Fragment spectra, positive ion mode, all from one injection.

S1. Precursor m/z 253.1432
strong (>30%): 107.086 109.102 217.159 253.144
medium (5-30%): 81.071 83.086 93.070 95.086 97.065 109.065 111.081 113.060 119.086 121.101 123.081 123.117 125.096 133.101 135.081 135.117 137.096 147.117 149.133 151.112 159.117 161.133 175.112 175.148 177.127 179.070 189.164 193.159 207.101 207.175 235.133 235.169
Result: Composition C14H21O4+; not identified further. This scan alone may not settle the call. Eluted at 8.9 min.
Peaks:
- 81.071 = C6H9+
- 83.086 = C6H11+
- 93.070 = C7H9+
- 95.086 = C7H11+
- 97.065 = C6H9O+
- 107.086 = C8H11+
- 109.065 = C7H9O+
- 109.102 = C8H13+
- 111.081 = C7H11O+
- 113.060 = C6H9O2+
- 119.086 = C9H11+
- 123.117 = C9H15+
- 125.096 = C8H13O+
- 133.101 = C10H13+
- 135.081 = C9H11O+
- 135.117 = C10H15+
- 147.117 = C11H15+
- 149.133 = C11H17+
- 151.112 = C10H15O+
- 159.117 = C12H15+ (C2H6O4 lost)
- 161.133 = C12H17+ (C2H4O4 lost)
- 175.112 = C12H15O+ (C2H6O3 lost)
- 175.148 = C13H19+ (CH2O4 lost)
- 177.127 = C12H17O+ (C2H4O3 lost)
- 179.070 = C10H11O3+ (C4H10O lost)
- 207.101 = C12H15O3+ (C2H6O lost)
- 235.133 = C14H19O3+ (H2O lost)
- 253.144 = C14H21O4+ (precursor)

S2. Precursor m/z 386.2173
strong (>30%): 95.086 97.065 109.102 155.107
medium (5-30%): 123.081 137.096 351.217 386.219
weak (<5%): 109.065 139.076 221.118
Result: Tentative composition C19H32NO7+. Eluted at 8.9 min.
Peaks:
- 95.086 = C7H11+
- 97.065 = C6H9O+
- 109.065 = C7H9O+
- 109.102 = C8H13+
- 139.076 = C8H11O2+
- 155.107 = C9H15O2+
- 221.118 = C13H17O3+
- 386.219 = C19H32NO7+ (precursor)

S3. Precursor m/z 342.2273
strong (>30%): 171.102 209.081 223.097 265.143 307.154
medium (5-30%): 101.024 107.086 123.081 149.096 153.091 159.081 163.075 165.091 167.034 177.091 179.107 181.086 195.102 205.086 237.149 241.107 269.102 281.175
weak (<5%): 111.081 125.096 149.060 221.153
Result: Tentative composition C18H32NO5+. Some main peaks are unassigned, so the spectrum may be mixed. Eluted at 8.9 min.

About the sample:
Mass spectrometer: Q Exactive
Run details: method: IODA acquisition, positive mode; run type: blank
Data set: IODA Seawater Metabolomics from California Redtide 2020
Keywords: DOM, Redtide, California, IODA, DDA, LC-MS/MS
